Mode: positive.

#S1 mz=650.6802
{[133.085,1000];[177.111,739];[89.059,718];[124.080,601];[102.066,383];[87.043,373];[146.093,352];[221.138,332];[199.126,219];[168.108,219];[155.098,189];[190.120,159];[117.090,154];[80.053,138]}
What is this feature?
Small ions: 89.059 C4H9O2+, 87.043 C4H7O2+. Commonly read as 89.059 (polyethylene glycol unit), though other structures fit. No formula scored well. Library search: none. Retention 279 s.

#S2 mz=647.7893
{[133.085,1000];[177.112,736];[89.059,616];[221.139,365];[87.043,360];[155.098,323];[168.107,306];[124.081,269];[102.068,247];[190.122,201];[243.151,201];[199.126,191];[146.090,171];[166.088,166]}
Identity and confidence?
Small ions: 89.059 C4H9O2+. Commonly read as 89.059 (polyethylene glycol unit), though other structures fit. No formula scored well. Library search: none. Retention 284 s.

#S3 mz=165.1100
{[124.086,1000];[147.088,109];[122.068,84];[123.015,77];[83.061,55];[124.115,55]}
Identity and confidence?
Small ions: 83.061 C4H7N2+. No formula scored well. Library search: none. Retention 501 s.

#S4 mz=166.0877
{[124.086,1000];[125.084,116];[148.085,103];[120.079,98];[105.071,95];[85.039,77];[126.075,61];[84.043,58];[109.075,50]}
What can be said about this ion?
No formula scored well. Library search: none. Retention 506 s.

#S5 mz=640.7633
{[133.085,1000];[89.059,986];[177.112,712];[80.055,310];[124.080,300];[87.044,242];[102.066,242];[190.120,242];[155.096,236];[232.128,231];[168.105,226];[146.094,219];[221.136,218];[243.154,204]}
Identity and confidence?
Small ions: 89.059 C4H9O2+, 87.044 C4H7O2+. Commonly read as 89.059 (polyethylene glycol unit), though other structures fit. No formula scored well. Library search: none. Retention 281 s.

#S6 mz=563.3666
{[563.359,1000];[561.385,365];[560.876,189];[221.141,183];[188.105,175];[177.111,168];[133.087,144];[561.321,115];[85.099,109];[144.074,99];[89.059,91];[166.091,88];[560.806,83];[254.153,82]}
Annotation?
Small ions: 133.087 C6H13O3+, 89.059 C4H9O2+. Commonly read as 133.087 (polyethylene glycol unit), 89.059 (polyethylene glycol unit), though other structures fit. No formula scored well. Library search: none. Retention 405 s.

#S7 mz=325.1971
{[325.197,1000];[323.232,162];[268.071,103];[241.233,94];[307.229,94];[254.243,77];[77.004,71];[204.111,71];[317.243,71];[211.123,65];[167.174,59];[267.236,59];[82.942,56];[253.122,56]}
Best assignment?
Best ion formula, uncertain: C16H30NaO5+. This ion alone may not settle the call. Retention 404 s.

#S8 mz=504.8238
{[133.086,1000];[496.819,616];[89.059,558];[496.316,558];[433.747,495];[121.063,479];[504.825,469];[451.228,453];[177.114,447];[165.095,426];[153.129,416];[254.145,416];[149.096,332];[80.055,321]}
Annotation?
Small ions: 149.096 C10H13O+, 133.086 C6H13O3+, 89.059 C4H9O2+. Commonly read as 133.086 (polyethylene glycol unit), 89.059 (polyethylene glycol unit), though other structures fit. No formula scored well. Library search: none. Retention 382 s.

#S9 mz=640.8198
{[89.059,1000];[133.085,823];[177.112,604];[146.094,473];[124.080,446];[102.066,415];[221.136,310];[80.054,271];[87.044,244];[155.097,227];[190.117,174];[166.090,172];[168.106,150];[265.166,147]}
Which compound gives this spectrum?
Best ion formula, uncertain: C24H13Br3NaO5+. Some main peaks are unassigned, so the spectrum may be mixed. Retention 278 s.

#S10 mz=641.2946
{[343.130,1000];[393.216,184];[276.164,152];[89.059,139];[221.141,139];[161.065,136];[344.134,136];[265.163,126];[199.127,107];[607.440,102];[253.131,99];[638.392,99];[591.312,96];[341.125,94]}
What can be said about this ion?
Small ions: 89.059 C4H9O2+. No formula scored well. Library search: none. Retention 303 s.

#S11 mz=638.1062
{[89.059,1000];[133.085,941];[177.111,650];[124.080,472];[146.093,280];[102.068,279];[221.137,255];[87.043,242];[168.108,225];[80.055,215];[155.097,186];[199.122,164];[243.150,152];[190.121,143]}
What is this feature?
Small ions: 89.059 C4H9O2+, 87.043 C4H7O2+. Commonly read as 89.059 (polyethylene glycol unit), though other structures fit. No formula scored well. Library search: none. Retention 279 s.

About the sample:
Organism: Homo sapiens
Instrument: maXis
Preparation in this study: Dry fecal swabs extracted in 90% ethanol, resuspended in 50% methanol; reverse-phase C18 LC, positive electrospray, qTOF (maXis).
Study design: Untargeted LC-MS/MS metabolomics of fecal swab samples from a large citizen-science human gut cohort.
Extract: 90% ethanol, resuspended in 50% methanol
Material: feces
Clinical group: unhealthy (not otherwise specified)
Dataset: AmericanGut3K dataset
Tags: Fecal
